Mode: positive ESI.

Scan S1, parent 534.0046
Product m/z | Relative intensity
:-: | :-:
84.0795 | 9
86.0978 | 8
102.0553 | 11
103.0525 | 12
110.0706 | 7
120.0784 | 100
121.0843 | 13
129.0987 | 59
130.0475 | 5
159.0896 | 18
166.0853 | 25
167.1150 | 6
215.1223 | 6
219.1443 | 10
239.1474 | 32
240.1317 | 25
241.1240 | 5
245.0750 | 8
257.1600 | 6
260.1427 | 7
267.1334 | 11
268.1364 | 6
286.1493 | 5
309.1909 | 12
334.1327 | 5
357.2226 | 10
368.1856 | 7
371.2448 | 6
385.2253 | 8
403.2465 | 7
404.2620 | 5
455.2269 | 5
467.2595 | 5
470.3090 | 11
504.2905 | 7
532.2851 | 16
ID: Small ions: 166.0853 C9H12NO2+, 159.0896 C10H11N2+, 103.0525 C8H7+, 84.0795 C5H10N+. RT 3.4 min.

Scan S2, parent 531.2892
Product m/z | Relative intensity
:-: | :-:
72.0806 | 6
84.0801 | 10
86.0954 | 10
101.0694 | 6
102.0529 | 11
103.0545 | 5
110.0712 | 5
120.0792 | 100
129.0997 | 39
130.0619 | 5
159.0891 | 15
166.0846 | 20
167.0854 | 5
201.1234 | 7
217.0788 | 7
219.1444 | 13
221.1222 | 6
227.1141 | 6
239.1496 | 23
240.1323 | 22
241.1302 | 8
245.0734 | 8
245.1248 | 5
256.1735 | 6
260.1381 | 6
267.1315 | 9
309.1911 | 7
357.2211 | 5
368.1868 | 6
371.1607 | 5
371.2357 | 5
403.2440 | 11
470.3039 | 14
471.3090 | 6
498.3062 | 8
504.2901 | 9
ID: Small ions: 159.0891 C10H11N2+, 120.0792 C8H10N+, 102.0529 C4H8NO2+, 101.0694 C4H9N2O+, 86.0954 C5H12N+, 84.0801 C5H10N+, 72.0806 C4H10N+. RT 3.4 min.

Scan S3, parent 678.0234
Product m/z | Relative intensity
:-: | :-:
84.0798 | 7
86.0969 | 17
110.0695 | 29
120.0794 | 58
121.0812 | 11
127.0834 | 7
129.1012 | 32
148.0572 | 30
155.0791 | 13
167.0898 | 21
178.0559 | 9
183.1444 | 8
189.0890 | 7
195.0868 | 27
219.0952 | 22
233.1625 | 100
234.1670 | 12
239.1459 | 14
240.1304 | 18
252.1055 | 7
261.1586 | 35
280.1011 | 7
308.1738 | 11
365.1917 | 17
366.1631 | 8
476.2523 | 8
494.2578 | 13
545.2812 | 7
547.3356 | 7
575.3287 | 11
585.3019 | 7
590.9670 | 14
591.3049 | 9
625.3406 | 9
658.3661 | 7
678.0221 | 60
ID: Small ions: 129.1012 C6H13N2O+, 120.0794 C8H10N+, 110.0695 C5H8N3+, 84.0798 C5H10N+. RT 3.4 min.

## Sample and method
Organism: Mus musculus
Mass spectrometer: impact
This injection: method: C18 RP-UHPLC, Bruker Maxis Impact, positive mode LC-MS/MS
Tags: GNPS, Metabolomics, mus musculus
